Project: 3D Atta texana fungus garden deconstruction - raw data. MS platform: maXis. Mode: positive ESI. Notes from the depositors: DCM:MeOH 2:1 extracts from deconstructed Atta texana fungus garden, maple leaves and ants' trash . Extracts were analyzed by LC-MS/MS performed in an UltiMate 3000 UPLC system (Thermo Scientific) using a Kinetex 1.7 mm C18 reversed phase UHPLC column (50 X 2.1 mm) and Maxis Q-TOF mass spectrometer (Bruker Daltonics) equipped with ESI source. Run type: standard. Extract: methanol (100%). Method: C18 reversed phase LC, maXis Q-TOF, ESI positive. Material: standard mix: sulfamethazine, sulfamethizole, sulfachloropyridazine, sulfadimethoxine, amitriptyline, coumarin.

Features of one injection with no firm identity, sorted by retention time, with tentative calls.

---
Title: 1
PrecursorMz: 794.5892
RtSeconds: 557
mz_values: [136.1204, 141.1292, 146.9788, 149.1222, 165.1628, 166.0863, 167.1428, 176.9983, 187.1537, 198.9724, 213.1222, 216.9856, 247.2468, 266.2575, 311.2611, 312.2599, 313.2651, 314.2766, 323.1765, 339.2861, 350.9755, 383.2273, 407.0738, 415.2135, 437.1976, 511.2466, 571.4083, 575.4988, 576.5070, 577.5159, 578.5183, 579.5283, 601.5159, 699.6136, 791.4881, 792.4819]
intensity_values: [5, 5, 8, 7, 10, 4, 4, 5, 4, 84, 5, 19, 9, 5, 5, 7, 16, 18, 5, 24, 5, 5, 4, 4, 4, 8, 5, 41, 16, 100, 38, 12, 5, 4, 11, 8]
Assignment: Best ion formula, uncertain: C42H85NO10P+.

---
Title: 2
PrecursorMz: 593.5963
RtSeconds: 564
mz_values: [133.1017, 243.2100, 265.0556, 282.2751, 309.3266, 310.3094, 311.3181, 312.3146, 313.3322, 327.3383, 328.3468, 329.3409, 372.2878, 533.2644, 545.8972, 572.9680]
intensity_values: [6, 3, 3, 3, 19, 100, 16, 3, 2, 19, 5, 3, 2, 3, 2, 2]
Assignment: Likely CCCCCCCCCCCCCCCCCC(=O)NCCNC(=O)CCCCCCCCCCCCCCCCC or a close isomer (C38H76N2O2, [M+H]+). Class: Fatty Acyls. (p = 0.74).
Structure candidates for C38H76N2O2 [M+H]+, most likely first: CCCCCCCCCCCCCCCCCC(=O)NCCNC(=O)CCCCCCCCCCCCCCCCC: 0.74; none of these: 0.26
Peak assignments: 133.1017 C10H13+; 309.3266 C20H41N2+; 310.3094 C20H40NO+; 327.3383 C20H43N2O+

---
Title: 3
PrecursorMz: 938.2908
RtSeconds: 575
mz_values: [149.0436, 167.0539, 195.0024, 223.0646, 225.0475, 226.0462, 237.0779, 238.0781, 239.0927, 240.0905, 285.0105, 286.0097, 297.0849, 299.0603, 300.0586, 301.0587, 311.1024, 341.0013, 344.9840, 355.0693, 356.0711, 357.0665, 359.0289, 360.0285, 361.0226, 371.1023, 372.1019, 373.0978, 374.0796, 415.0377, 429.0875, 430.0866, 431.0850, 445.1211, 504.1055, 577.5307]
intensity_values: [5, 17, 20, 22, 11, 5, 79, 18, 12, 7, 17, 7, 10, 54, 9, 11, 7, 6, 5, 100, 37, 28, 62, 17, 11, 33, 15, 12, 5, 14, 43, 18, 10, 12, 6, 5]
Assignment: Reads as siloxane background ion. (p = 0.95)

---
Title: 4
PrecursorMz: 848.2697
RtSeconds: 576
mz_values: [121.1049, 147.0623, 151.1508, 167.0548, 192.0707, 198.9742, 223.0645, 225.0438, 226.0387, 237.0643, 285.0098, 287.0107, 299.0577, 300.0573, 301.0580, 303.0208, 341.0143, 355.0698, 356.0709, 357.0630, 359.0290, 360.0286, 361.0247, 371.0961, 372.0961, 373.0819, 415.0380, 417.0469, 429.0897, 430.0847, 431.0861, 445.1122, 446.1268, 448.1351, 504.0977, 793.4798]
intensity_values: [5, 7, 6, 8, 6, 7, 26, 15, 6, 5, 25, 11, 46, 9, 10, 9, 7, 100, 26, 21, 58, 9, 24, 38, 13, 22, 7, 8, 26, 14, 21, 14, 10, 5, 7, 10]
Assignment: Reads as siloxane background ion. (p = 0.95)

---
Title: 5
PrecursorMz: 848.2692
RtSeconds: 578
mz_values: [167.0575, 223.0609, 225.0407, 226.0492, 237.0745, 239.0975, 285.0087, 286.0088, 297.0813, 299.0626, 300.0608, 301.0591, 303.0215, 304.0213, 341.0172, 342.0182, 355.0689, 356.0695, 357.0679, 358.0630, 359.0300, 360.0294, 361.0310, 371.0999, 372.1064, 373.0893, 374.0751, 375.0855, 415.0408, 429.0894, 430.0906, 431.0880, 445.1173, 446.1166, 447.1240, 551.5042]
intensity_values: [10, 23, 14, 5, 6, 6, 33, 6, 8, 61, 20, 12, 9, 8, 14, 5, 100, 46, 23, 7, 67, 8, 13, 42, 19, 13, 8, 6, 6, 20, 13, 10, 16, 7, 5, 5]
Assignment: Reads as siloxane background ion. (p = 0.95)

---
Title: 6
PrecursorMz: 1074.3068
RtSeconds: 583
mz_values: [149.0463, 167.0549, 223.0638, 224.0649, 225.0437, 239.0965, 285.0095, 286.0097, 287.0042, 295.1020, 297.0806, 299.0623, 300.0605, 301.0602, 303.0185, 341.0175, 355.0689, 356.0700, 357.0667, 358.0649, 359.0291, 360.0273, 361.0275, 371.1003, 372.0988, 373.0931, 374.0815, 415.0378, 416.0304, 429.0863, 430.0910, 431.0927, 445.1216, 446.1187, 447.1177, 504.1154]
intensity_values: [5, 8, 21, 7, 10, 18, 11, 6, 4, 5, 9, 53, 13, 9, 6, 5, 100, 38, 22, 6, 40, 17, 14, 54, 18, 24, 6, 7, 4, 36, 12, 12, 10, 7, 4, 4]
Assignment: Reads as siloxane background ion. (p = 0.95)

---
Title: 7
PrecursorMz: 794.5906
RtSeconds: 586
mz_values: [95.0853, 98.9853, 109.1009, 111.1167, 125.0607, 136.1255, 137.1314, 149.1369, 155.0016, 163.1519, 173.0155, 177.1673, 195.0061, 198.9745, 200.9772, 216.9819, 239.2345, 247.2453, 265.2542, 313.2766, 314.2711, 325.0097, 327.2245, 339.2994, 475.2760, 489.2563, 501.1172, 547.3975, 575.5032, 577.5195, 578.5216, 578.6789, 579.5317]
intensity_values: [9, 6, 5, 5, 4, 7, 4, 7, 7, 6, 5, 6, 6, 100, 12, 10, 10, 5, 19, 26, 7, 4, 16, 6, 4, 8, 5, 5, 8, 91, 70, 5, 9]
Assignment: Best ion formula, uncertain: C42H85NO10P+.

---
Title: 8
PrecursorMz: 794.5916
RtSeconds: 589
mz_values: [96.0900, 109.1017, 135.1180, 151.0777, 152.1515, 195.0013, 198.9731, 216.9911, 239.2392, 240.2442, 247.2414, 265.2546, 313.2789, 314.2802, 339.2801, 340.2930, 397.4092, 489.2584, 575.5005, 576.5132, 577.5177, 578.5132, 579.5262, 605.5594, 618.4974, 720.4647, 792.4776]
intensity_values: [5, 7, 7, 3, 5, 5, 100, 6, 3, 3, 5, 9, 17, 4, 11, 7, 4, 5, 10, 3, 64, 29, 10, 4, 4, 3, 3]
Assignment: Best ion formula, uncertain: C42H85NO10P+. A better scan would help confirm this.

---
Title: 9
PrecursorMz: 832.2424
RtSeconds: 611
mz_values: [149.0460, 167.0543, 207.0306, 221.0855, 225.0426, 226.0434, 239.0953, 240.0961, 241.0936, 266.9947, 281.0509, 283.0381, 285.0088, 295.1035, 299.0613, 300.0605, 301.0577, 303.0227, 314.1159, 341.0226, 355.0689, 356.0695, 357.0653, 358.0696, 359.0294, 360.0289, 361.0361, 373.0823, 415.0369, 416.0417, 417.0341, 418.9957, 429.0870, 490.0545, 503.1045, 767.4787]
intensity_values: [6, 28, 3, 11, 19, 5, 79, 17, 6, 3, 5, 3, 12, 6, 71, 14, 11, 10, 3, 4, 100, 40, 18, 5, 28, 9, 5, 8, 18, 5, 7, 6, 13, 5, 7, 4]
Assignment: Reads as siloxane background ion. (p = 0.95)

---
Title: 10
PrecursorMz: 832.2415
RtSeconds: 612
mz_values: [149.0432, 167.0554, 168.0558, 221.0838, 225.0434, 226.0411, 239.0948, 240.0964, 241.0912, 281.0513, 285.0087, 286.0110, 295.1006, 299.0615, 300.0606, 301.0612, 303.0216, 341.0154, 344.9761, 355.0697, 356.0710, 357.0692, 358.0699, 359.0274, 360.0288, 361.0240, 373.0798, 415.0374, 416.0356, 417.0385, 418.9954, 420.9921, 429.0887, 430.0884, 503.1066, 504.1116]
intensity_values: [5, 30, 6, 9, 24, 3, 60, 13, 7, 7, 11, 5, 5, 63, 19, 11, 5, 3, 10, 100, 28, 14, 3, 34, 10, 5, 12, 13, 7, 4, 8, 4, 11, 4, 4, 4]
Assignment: Reads as siloxane background ion. (p = 0.95)

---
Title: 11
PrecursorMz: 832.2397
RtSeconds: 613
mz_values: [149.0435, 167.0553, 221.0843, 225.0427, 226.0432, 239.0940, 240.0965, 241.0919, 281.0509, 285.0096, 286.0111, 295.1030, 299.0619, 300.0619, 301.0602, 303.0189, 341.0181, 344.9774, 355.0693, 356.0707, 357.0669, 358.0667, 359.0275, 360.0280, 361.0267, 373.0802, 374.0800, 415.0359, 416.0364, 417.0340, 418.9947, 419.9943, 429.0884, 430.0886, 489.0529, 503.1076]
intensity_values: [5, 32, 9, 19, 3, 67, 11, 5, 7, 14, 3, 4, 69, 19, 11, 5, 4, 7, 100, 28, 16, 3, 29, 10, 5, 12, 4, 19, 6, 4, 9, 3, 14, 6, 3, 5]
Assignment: Reads as siloxane background ion. (p = 0.95)

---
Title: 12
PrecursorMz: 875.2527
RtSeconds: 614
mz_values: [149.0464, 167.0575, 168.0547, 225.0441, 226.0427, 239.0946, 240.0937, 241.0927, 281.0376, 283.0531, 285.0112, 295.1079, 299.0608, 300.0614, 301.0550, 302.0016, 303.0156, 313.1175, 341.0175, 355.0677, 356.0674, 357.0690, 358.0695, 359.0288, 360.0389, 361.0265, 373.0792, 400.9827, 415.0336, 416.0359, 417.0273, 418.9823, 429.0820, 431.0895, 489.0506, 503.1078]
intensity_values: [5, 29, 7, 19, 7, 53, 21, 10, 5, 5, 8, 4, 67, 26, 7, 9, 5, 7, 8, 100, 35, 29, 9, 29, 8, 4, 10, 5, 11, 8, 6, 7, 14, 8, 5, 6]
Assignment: Reads as siloxane background ion. (p = 0.95)

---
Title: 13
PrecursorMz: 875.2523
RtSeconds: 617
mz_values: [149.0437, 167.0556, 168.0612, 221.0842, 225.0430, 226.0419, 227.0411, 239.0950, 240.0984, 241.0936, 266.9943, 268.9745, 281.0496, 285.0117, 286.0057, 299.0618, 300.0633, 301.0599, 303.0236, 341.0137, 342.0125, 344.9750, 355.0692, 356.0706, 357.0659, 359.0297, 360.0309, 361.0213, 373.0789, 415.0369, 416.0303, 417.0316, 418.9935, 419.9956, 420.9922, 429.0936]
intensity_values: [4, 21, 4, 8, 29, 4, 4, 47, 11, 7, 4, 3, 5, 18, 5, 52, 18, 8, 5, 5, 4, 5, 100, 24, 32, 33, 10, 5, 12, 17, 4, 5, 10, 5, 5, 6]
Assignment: Reads as siloxane background ion. (p = 0.95)

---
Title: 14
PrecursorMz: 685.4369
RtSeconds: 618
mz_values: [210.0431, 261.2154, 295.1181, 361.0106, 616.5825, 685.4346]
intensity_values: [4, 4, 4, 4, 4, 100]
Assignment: The ion is C42H63NaO4P+. Another ion of the same compound would help confirm this.

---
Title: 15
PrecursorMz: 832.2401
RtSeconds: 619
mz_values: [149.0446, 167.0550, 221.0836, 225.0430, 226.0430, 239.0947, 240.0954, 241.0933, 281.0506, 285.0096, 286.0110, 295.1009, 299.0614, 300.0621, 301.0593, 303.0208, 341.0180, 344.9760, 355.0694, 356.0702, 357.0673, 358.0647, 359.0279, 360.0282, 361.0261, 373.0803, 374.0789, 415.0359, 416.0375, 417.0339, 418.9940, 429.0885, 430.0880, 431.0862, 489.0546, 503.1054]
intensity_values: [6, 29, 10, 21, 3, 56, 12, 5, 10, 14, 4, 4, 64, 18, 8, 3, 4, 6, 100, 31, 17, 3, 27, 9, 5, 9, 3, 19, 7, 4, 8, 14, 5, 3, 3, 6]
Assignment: Reads as siloxane background ion. (p = 0.95)

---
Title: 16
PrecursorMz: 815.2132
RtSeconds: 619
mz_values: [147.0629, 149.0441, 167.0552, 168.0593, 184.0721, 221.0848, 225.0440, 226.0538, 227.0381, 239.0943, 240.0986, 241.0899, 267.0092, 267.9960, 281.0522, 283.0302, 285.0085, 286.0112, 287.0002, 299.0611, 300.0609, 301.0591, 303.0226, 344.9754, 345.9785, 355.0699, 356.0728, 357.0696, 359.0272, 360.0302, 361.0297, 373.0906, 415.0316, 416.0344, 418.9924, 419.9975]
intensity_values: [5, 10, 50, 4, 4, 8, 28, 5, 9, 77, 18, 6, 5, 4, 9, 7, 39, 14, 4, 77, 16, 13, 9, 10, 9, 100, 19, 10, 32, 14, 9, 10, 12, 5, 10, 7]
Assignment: Reads as siloxane background ion. (p = 0.95)
